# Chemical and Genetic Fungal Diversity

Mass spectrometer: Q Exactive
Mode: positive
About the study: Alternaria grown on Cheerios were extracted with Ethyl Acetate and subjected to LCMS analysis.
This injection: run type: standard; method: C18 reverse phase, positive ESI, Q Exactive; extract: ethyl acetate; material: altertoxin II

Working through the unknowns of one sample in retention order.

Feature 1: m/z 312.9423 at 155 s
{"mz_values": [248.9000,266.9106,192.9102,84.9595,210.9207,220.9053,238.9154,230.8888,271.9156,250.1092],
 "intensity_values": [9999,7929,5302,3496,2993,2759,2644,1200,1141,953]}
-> Reads as inorganic or metal-containing ion. Confidence 0.80.

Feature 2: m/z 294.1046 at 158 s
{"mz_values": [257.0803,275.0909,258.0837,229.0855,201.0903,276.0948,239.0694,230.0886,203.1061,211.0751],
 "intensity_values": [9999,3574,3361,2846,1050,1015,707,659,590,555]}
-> [M+H]+ of C15H16O6; a weak lead is Altenuene, COc1cc(O)c2c(c1)C1=CC(O)C(O)CC1(C)OC2=O or something close to it. The selected precursor is its M+1 isotope peak. Confidence 0.56.

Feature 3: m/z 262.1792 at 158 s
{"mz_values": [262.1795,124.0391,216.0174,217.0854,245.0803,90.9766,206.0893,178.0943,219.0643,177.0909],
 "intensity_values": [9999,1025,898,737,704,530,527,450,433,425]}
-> The ion is C16H24NO2+. This scan alone may not settle the call. Confidence 0.91.
Peaks: 124.0391 C6H6NO2+; 177.0909 C11H13O2+; 262.1795 C16H24NO2+ precursor

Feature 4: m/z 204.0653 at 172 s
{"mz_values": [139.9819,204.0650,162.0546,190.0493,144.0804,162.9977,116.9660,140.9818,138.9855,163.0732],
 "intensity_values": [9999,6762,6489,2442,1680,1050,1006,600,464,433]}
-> Best ion formula, uncertain: C11H10NO3+.

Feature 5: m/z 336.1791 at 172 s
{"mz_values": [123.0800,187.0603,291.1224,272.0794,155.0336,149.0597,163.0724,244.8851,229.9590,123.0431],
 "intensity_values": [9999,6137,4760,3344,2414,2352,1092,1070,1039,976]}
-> Best ion formula, uncertain: C18H26NO5+. Confidence 0.70.
Peaks: 123.0431 C7H7O2+; 123.0800 C8H11O+; 149.0597 C9H9O2+; 155.0336 C7H7O4+; 187.0603 C8H11O5+; 291.1224 C16H19O5+

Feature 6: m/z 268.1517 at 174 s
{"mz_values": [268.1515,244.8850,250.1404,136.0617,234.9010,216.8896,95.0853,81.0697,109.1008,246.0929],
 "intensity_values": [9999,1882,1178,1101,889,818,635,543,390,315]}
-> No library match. No formula scored well. Precursor loses H2O to 250.1404. Fragments with one fitting formula: 136.0617 C5H6N5+, 109.1008 C8H13+, 95.0853 C7H11+, 81.0697 C6H9+. Possible markers: 136.0617 (protonated adenine).

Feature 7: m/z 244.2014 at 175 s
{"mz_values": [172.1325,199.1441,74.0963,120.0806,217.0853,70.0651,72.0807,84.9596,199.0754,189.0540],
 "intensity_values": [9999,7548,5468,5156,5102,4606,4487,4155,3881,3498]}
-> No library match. Ranked ion formulas (unconfirmed): C12H26N3O2+ (score 0.11, explains 62%). Precursor loses C2H7N to 199.1441. Fragments with one fitting formula: 74.0963 C4H12N+, 72.0807 C4H10N+, 70.0651 C4H8N+. Possible markers: 70.0651 (proline immonium).

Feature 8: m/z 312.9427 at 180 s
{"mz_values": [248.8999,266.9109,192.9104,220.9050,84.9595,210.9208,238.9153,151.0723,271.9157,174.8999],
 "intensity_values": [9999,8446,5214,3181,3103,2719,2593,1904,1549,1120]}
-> Reads as inorganic or metal-containing ion. Confidence 0.80.

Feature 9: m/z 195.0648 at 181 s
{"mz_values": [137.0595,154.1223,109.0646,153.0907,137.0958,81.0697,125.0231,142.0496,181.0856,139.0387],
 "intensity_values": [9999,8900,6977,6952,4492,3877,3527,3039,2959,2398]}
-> C10H11O4+; most likely C10H10O4 as [M+H]+. No structure assigned. Confidence 0.77.
Peaks: 81.0697 C6H9+; 109.0646 C7H9O+; 125.0231 C6H5O3+; 137.0595 C8H9O2+; 139.0387 C7H7O3+

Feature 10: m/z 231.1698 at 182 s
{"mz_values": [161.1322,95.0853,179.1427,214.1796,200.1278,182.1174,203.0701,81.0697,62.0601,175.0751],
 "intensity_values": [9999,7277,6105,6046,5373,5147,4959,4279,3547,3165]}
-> C11H23N2O3+; most likely C11H22N2O3 as [M+H]+. No structure assigned. This scan alone may not settle the call. Confidence 0.82.
Peaks: 62.0601 C2H8NO+; 81.0697 C6H9+; 95.0853 C7H11+; 182.1174 C10H16NO2+; 200.1278 C10H18NO3+

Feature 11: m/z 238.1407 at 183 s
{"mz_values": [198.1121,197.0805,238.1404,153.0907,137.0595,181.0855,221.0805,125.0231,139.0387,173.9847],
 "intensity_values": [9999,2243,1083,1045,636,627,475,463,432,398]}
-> Best ion formula, uncertain: C11H21NNaO3+. This ion alone may not settle the call.

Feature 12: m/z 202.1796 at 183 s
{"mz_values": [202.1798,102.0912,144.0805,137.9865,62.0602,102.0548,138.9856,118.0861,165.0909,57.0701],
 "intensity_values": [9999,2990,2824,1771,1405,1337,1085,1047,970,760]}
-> Best ion formula, uncertain: C11H24NO2+. Confidence 0.74.
Peaks: 57.0701 C4H9+; 62.0602 C2H8NO+; 102.0548 C4H8NO2+; 102.0912 C5H12NO+; 118.0861 C5H12NO2+; 202.1798 C11H24NO2+ precursor

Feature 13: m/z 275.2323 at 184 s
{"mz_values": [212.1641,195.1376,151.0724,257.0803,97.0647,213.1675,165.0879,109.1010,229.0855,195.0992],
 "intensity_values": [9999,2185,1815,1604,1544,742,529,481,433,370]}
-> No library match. Ranked ion formulas (unconfirmed): C14H31N2O3+ (score 0.13, explains 36%).

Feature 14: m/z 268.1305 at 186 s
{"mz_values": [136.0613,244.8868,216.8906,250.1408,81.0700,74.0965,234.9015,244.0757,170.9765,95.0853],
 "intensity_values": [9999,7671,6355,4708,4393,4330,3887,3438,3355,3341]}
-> Best ion formula, uncertain: C15H19NNaO2+. This ion alone may not settle the call.

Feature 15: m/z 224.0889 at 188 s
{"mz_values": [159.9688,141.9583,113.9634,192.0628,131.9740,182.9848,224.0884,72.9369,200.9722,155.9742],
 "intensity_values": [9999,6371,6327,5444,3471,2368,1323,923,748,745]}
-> Best ion formula, uncertain: C9H15NNaO4+. This scan alone may not settle the call. Some main peaks are unassigned, so the spectrum may be mixed.

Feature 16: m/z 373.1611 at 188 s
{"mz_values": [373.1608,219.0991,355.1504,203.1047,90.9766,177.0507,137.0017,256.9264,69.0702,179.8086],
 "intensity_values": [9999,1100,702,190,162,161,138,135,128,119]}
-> Best ion formula, uncertain: C19H26NaO6+. Confidence 0.81.
Peaks: 69.0702 C5H9+; 203.1047 C11H16NaO2+; 219.0991 C11H16NaO3+; 355.1504 C19H24NaO5+; 373.1608 C19H26NaO6+ precursor

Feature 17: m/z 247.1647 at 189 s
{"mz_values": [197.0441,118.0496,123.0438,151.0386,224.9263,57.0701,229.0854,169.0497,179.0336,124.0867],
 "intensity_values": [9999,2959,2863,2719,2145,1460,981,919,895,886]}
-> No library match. No formula scored well. Fragments with one fitting formula: 124.0867 C6H10N3+, 118.0496 C4H8NO3+, 57.0701 C4H9+.

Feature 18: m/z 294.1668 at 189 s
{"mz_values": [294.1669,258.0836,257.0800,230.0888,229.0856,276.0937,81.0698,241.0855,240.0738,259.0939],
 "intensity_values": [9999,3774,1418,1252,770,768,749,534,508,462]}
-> Best ion formula, uncertain: C14H25NNaO4+. This ion alone may not settle the call.

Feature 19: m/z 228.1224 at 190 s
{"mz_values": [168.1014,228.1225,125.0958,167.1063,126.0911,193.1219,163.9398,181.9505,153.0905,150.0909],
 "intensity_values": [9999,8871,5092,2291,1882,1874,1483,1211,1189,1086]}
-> Best ion formula, uncertain: C11H18NO4+. Confidence 0.86.
Peaks: 125.0958 C8H13O+; 126.0911 C7H12NO+; 150.0909 C9H12NO+; 153.0905 C9H13O2+; 167.1063 C10H15O2+; 168.1014 C9H14NO2+; 228.1225 C11H18NO4+ precursor

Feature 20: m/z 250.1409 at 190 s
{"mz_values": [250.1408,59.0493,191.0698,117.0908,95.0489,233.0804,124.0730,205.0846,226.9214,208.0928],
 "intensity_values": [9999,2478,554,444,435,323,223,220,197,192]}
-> C12H21NNaO3+; most likely C12H21NO3 as [M+Na]+. No structure assigned. This ion alone may not settle the call. Confidence 0.74.
Peaks: 59.0493 C3H7O+; 95.0489 C6H7O+; 117.0908 C6H13O2+; 124.0730 C5H11NNaO+; 250.1408 C12H21NNaO3+ precursor

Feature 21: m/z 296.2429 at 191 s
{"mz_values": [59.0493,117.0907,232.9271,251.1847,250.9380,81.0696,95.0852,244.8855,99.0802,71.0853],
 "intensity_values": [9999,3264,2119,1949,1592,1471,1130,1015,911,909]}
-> C14H34NO5+; most likely C14H30O5 as [M+NH4]+. No structure assigned. Confidence 0.82.
Structure candidates for C14H30O5 [M+NH4]+, most likely first: 2-[2-[2-(2-ethoxypropoxy)propoxy]propoxy]propan-1-ol, CCOC(C)COC(C)COC(C)COC(C)CO: 0.11; CCOCC(C)OCC(C)OCC(C)OCC(C)O: 0.10; other: 0.79
Peaks: 59.0493 C3H7O+; 71.0853 C5H11+; 81.0696 C6H9+; 95.0852 C7H11+; 99.0802 C6H11O+; 117.0907 C6H13O2+; 251.1847 C12H27O5+

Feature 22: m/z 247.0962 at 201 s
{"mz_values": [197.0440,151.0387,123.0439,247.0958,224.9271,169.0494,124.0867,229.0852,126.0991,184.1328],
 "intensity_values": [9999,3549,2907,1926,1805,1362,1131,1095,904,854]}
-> C14H15O4+; most likely C14H14O4 as [M+H]+. No structure assigned.

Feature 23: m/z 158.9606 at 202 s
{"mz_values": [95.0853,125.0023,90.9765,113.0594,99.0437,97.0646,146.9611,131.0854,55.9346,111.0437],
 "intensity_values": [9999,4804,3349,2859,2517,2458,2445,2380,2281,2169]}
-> Probably not a sample metabolite as such: iron adduct ion, FeC3H5NO3+. This scan alone may not settle the call. Confidence 0.94.

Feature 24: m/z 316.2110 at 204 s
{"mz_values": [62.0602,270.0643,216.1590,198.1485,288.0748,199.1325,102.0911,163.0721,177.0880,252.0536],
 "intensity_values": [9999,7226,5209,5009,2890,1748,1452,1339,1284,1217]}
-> Best ion formula, uncertain: C16H30NO5+. Confidence 0.63.
Peaks: 62.0602 C2H8NO+; 102.0911 C5H12NO+; 198.1485 C11H20NO2+; 199.1325 C11H19O3+; 216.1590 C11H22NO3+

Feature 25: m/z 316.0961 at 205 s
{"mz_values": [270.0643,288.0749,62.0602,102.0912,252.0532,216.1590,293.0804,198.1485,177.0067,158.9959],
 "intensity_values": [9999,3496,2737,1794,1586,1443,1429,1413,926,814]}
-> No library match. No formula scored well. Fragments with one fitting formula: 102.0912 C5H12NO+, 62.0602 C2H8NO+.

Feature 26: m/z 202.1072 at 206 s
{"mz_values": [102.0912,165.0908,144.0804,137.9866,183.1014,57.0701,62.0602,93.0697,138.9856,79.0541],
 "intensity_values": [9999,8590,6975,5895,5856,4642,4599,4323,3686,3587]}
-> Best ion formula, uncertain: C9H16NO4+. Confidence 0.79.
Peaks: 57.0701 C4H9+; 62.0602 C2H8NO+; 79.0541 C6H7+; 93.0697 C7H9+; 102.0912 C5H12NO+

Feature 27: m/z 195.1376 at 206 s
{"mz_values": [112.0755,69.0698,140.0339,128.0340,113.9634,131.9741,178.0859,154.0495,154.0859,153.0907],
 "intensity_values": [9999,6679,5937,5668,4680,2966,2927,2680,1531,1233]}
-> Best ion formula, uncertain: C12H19O2+. Some main peaks are unassigned, so the spectrum may be mixed.

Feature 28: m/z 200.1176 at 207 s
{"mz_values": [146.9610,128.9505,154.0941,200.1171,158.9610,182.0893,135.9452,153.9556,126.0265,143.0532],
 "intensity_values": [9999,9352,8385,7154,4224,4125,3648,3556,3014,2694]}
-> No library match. No formula scored well.

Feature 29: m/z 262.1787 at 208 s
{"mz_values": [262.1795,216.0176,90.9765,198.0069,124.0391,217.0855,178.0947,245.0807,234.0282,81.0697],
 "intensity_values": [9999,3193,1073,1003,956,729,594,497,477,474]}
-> Best ion formula, uncertain: C16H24NO2+. This scan alone may not settle the call.

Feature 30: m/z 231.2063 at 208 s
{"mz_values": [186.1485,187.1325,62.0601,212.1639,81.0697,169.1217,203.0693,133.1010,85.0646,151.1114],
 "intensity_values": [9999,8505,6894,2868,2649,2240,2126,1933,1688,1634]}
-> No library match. No formula scored well. Precursor loses C2H7N to 186.1485. Fragments with one fitting formula: 85.0646 C5H9O+, 81.0697 C6H9+, 62.0601 C2H8NO+.

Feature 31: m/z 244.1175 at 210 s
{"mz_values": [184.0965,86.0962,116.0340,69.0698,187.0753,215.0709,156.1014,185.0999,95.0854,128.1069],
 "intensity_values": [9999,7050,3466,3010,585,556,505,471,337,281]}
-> C11H18NO5+; most likely C11H17NO5 as [M+H]+. No structure assigned. Likely class: Carboxylic acids and derivatives. Confidence 0.79.
Peaks: 69.0698 C5H9+; 86.0962 C5H12N+; 116.0340 C4H6NO3+; 156.1014 C8H14NO2+; 184.0965 C9H14NO3+

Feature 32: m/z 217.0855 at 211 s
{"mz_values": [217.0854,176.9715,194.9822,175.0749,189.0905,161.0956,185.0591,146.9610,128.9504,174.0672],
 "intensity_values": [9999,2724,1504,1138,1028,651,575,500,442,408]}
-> The ion is C13H13O3+. This scan alone may not settle the call.

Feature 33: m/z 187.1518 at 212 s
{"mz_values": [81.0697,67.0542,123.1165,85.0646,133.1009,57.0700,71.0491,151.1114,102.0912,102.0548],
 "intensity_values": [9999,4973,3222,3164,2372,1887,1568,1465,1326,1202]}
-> C10H20NO2+; most likely C10H16O2 as [M+NH4]+. No structure assigned. The selected precursor is its M+1 isotope peak. Confidence 0.72.

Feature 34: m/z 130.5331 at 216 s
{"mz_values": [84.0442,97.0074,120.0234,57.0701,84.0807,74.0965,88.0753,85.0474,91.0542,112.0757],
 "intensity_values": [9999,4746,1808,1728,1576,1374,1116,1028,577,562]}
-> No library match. No formula scored well.
